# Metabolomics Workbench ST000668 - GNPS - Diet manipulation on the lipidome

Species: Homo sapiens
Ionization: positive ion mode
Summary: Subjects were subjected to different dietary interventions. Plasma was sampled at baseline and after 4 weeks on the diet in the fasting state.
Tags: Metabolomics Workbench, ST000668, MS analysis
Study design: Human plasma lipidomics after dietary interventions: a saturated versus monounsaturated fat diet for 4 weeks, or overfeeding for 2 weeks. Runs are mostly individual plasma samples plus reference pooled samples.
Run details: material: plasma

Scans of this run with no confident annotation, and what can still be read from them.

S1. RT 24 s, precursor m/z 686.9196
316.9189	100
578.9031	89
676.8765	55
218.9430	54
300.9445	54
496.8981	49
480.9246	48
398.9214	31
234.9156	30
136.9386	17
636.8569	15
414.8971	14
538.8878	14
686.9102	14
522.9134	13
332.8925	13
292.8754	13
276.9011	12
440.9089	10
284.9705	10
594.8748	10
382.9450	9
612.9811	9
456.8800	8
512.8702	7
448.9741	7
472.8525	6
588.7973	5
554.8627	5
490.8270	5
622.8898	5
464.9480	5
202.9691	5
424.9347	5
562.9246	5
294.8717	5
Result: Likely inorganic or metal-containing ion.

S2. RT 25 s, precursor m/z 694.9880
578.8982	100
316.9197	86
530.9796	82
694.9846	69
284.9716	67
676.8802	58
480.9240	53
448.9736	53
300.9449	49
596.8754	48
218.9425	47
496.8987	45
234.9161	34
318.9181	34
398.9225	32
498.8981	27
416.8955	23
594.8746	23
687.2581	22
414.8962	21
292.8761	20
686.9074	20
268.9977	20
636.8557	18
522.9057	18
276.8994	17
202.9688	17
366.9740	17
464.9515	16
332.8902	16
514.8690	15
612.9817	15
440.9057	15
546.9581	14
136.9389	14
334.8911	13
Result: Likely inorganic or metal-containing ion.

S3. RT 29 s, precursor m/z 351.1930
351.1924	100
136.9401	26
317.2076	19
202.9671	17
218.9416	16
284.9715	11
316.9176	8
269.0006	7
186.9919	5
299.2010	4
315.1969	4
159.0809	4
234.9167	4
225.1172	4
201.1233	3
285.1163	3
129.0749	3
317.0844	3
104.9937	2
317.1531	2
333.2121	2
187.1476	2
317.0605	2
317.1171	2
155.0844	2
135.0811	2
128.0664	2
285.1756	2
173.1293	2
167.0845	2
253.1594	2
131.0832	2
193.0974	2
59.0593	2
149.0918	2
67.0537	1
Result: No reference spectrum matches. Formula: undetermined. Fragments with one fitting formula: 155.0844 C12H11+, 149.0918 C5H13N2O3+, 135.0811 C9H11O+, 67.0537 C5H7+.
